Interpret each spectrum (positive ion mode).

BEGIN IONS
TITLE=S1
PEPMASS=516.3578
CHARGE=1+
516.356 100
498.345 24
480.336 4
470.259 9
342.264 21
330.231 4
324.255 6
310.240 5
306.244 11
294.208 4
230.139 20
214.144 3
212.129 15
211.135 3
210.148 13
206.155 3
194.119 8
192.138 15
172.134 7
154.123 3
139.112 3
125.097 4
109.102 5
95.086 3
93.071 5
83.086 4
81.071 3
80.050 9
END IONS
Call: By mass alone: 172.134 C9H18NO2+, 125.097 C8H13O+, 109.102 C8H13+, 95.086 C7H11+, 93.071 C7H9+, 83.086 C6H11+, 80.050 C5H6N+. Formula candidates: C26H51N3O5P+ 0.19. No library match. Retention time: 6.2 min.

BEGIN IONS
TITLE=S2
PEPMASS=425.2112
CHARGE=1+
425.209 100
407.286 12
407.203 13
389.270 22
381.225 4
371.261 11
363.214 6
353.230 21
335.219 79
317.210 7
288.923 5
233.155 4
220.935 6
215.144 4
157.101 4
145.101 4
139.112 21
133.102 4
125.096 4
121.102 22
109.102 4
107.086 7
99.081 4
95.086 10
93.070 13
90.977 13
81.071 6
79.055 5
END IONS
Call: Losses from the precursor: H2O to 407.203. By mass alone: 157.101 C12H13+, 121.102 C9H13+, 107.086 C8H11+, 95.086 C7H11+, 93.070 C7H9+, 81.071 C6H9+, 79.055 C6H7+. Formula candidates: C17H33N2O10+ 0.17. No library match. Retention time: 6.1 min.

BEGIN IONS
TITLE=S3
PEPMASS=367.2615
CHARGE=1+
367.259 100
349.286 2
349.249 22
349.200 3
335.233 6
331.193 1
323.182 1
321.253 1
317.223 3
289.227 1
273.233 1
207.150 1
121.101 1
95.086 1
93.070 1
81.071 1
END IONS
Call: Ion C20H35N2O4+, likely [M+H]+ of C20H34N2O4; structure open. Estimated probability 0.75. Retention time: 6.2 min.
Fragment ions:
- 289.227: C18H29N2O+ loss of C2H6O3
- 317.223: C19H29N2O2+ loss of CH6O2
- 321.253: C19H33N2O2+ loss of CH2O2
- 335.233: C19H31N2O3+ loss of CH4O
- 349.249: C20H33N2O3+ loss of H2O
- 367.259: precursor
Possible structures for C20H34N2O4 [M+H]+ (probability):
- CCCCCCC1CCC2(NC(=O)NC2=O)C1CCCCCCC(=O)O: 23%
- COC(=O)C=CCCCCC1CNC(=O)N1CCC(O)C1CCCCC1: 3%
- not listed: 74%

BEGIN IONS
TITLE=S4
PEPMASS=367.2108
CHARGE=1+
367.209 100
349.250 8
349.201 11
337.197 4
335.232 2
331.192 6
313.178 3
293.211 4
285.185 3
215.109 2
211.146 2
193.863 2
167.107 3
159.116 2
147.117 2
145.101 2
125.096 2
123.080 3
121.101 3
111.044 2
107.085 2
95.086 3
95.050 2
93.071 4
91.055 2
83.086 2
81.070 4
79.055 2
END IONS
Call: Losses from the precursor: H2O to 349.201, C2H2O3 to 293.211. By mass alone: 147.117 C11H15+, 145.101 C11H13+, 121.101 C9H13+, 107.085 C8H11+, 95.086 C7H11+, 95.050 C6H7O+, 93.071 C7H9+, 91.055 C7H7+, 83.086 C6H11+, 81.070 C6H9+, 79.055 C6H7+. Often a marker: 91.055 (benzyl or tropylium); isomers are possible. Formula: undetermined. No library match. Retention time: 6.3 min.

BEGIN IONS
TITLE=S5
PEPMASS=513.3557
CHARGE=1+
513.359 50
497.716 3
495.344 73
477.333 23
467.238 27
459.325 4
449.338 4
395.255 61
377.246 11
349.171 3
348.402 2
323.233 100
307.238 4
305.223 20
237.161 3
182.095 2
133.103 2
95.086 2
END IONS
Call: Tentative composition C27H49N2O7+. Estimated probability 0.66. Retention time: 6.1 min.
Fragment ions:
- 305.223: C18H29N2O2+
- 307.238: C18H31N2O2+
- 323.233: C18H31N2O3+ loss of C9H18O4
- 395.255: C21H35N2O5+ loss of C6H14O2
- 477.333: C27H45N2O5+ loss of 2 H2O
- 495.344: C27H47N2O6+ loss of H2O
- 513.359: precursor

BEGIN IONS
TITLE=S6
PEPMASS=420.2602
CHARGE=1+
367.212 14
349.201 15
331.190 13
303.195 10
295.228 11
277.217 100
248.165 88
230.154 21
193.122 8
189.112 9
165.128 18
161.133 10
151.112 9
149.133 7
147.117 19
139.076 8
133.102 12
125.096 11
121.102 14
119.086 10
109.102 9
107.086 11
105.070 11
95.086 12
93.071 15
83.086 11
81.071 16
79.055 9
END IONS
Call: Formula candidates: C20H38NO8+ 0.74. If right, neutral C20H34O8, [M+NH4]+. If C20H38NO8+: fragment formulas: 367.212 C20H31O6+, 349.201 C20H29O5+, 331.190 C20H27O4+, 295.228 C18H31O3+, 277.217 C18H29O2+, 230.154 C15H20NO+, 193.122 C12H17O2+, 189.112 C9H17O4+, 165.128 C11H17O+, 161.133 C12H17+, 151.112 C10H15O+, 149.133 C11H17+, 147.117 C11H15+, 139.076 C8H11O2+, 133.102 C10H13+, 125.096 C8H13O+, 121.102 C9H13+, 119.086 C9H11+, 109.102 C8H13+, 107.086 C8H11+, 105.070 C8H9+, 95.086 C7H11+, 93.071 C7H9+, 83.086 C6H11+, 81.071 C6H9+, 79.055 C6H7+. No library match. Retention time: 6.1 min.

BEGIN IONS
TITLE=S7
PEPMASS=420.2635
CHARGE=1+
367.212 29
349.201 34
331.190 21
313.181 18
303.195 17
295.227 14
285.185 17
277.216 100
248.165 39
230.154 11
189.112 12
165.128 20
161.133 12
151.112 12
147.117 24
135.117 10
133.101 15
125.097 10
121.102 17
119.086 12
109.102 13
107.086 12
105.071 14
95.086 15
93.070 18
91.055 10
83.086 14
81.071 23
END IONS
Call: By mass alone: 161.133 C12H17+, 147.117 C11H15+, 135.117 C10H15+, 133.101 C10H13+, 125.097 C8H13O+, 121.102 C9H13+, 119.086 C9H11+, 109.102 C8H13+, 107.086 C8H11+, 105.071 C8H9+, 95.086 C7H11+, 93.070 C7H9+, 91.055 C7H7+, 83.086 C6H11+, 81.071 C6H9+. Formula: undetermined. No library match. Retention time: 6.1 min.

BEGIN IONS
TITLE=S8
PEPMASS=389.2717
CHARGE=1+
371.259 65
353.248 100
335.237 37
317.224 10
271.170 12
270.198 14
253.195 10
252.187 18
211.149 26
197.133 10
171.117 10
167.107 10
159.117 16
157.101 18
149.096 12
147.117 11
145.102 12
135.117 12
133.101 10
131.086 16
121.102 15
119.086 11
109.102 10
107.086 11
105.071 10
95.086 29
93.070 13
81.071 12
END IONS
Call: [M+H-2H2O]+ of C24H40O6; probably CC(CCC(=O)O)C1CCC2C3C(O)C(O)C4CC(O)CCC4(C)C3CC(O)C12C or a near isomer. Class: Steroids and steroid derivatives. Estimated probability 0.83. Retention time: 6.2 min.
Fragment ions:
- 81.071: C6H9+
- 93.070: C7H9+
- 95.086: C7H11+
- 105.071: C8H9+
- 107.086: C8H11+
- 109.102: C8H13+
- 119.086: C9H11+
- 121.102: C9H13+
- 131.086: C10H11+
- 133.101: C10H13+
- 135.117: C10H15+
- 145.102: C11H13+
- 147.117: C11H15+
- 149.096: C10H13O+
- 157.101: C12H13+
- 159.117: C12H15+
- 167.107: C10H15O2+
- 171.117: C13H15+
- 197.133: C15H17+ loss of C9H20O4
- 211.149: C16H19+ loss of C8H18O4
- 252.187: C19H24+•
- 253.195: C19H25+ loss of C5H12O4
- 270.198: C19H26O+•
- 271.170: C18H23O2+ loss of C6H14O2
- 335.237: C24H31O+ loss of 3 H2O
- 353.248: C24H33O2+ loss of 2 H2O
- 371.259: C24H35O3+ loss of H2O
Possible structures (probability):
- 3beta,7alpha,12alpha-Trihydroxychol-5-en-24-oic Acid, CC(CCC(=O)O)C1CCC2C3C(O)C=C4CC(O)CCC4(C)C3CC(O)C12C as [M+H-H2O]+: 11%
- CC(CCC(=O)O)C1CCC2C3C(O)C(O)C4CC(O)CCC4(C)C3CC(O)C12C as [M+H-2H2O]+: 5%
- CC(CCC(=O)O)C1CCC2C3C(=O)C(O)C4CC(O)CCC4(C)C3CCC12C as [M+H-H2O]+: 4%
- not listed: 80%

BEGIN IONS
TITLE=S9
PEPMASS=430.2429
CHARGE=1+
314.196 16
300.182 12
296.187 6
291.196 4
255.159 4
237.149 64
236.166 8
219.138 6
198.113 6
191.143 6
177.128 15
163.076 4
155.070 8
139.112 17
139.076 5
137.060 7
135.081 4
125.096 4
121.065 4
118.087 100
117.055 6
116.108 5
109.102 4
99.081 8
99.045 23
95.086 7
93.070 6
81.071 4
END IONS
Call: Tentative composition C21H36NO8+. This scan alone may not settle the call. Estimated probability 0.56. Retention time: 6.2 min.
Fragment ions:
- 81.071: C6H9+
- 93.070: C7H9+
- 95.086: C7H11+
- 99.045: C5H7O2+
- 99.081: C6H11O+
- 109.102: C8H13+
- 116.108: C6H14NO+
- 117.055: C5H9O3+
- 118.087: C5H12NO2+
- 137.060: C8H9O2+
- 139.076: C8H11O2+
- 139.112: C9H15O+
- 155.070: C8H11O3+
- 177.128: C12H17O+
- 191.143: C13H19O+
- 198.113: C10H16NO3+
- 219.138: C14H19O2+
- 236.166: C14H22NO2+ loss of C7H14O6
- 237.149: C14H21O3+ loss of C7H15NO5
- 255.159: C14H23O4+ loss of C7H13NO4
- 291.196: C18H27O3+ loss of C3H9NO5
- 296.187: C16H26NO4+ loss of C5H10O4
- 300.182: C15H26NO5+ loss of C6H10O3
- 314.196: C16H28NO5+ loss of C5H8O3

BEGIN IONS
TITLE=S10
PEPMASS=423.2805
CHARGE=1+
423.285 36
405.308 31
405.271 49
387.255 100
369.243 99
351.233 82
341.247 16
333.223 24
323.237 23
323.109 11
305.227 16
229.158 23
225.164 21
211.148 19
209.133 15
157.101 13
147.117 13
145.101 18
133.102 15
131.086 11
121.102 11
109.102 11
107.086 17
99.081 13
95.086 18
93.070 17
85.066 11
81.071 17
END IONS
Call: Losses from the precursor: H2O to 405.271. By mass alone: 157.101 C12H13+, 147.117 C11H15+, 145.101 C11H13+, 133.102 C10H13+, 131.086 C10H11+, 121.102 C9H13+, 109.102 C8H13+, 107.086 C8H11+, 99.081 C6H11O+, 95.086 C7H11+, 93.070 C7H9+, 85.066 C5H9O+, 81.071 C6H9+. Formula: undetermined. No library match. Retention time: 6.1 min.

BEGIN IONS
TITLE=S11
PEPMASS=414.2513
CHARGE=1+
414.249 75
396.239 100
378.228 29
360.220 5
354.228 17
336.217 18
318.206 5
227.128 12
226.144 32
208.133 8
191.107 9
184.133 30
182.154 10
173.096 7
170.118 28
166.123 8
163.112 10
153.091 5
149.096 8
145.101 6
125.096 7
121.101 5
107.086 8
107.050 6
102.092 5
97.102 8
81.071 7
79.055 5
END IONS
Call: Formula candidates: C21H36NO7+ 0.72. If right, neutral C21H35NO7, [M+H]+. If C21H36NO7+: assigned ions: 396.239 C21H34NO6+, 378.228 C21H32NO5+, 360.220 C21H30NO4+, 354.228 C19H32NO5+, 336.217 C19H30NO4+, 318.206 C19H28NO3+, 227.128 C12H19O4+, 226.144 C12H20NO3+, 208.133 C12H18NO2+, 191.107 C12H15O2+, 184.133 C10H18NO2+, 182.154 C11H20NO+, 173.096 C12H13O+, 170.118 C9H16NO2+, 166.123 C10H16NO+, 163.112 C11H15O+, 153.091 C9H13O2+, 149.096 C10H13O+, 145.101 C11H13+, 125.096 C8H13O+, 121.101 C9H13+, 107.086 C8H11+, 107.050 C7H7O+, 102.092 C5H12NO+, 97.102 C7H13+, 81.071 C6H9+, 79.055 C6H7+. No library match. Retention time: 6.2 min.

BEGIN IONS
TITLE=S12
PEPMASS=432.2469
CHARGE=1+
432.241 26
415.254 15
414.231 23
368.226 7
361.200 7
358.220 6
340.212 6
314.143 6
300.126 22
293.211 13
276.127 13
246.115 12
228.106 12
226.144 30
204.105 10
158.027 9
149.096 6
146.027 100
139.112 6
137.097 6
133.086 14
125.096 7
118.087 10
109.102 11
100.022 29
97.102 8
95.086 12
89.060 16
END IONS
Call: By mass alone: 137.097 C9H13O+, 118.087 C5H12NO2+, 109.102 C8H13+, 97.102 C7H13+, 95.086 C7H11+, 89.060 C4H9O2+. Often a marker: 89.060 (polyethylene glycol unit); isomers are possible. Formula: undetermined. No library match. Retention time: 6.2 min.

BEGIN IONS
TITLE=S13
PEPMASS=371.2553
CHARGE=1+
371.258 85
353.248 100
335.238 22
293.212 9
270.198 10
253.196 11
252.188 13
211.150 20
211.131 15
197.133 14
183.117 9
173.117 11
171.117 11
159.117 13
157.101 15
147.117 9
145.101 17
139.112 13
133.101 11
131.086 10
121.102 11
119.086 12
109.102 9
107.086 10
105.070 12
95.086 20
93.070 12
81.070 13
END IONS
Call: By mass alone: 171.117 C13H15+, 159.117 C12H15+, 157.101 C12H13+, 147.117 C11H15+, 145.101 C11H13+, 139.112 C9H15O+, 133.101 C10H13+, 131.086 C10H11+, 121.102 C9H13+, 119.086 C9H11+, 109.102 C8H13+, 107.086 C8H11+, 105.070 C8H9+, 95.086 C7H11+, 93.070 C7H9+, 81.070 C6H9+. Formula candidates: C22H36NaO3+ 0.25. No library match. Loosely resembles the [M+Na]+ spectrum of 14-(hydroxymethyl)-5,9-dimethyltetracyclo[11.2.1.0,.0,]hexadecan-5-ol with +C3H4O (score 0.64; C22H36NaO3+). Retention time: 6.2 min.

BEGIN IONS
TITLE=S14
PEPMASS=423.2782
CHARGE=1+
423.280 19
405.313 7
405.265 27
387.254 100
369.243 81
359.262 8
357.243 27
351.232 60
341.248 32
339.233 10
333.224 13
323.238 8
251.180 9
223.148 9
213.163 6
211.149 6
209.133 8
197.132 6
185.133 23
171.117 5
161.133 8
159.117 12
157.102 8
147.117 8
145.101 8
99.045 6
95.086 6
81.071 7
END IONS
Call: By mass alone: 171.117 C13H15+, 161.133 C12H17+, 159.117 C12H15+, 157.102 C12H13+, 147.117 C11H15+, 145.101 C11H13+, 99.045 C5H7O2+, 95.086 C7H11+, 81.071 C6H9+. Formula: undetermined. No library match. Retention time: 6.2 min.

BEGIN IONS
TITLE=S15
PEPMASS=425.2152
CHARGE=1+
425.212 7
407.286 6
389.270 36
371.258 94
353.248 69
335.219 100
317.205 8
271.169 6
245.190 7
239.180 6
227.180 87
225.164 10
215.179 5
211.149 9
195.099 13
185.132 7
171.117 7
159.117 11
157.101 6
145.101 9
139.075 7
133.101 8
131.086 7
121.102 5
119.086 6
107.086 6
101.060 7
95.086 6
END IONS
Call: Tentative composition C20H34NaO8+. Retention time: 6.3 min.

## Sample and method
Organism: Mus musculus
Instrument: Q Exactive
Method: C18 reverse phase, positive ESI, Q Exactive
Material: feces
Extract: methanol-water (4:1)
Health: healthy
Title: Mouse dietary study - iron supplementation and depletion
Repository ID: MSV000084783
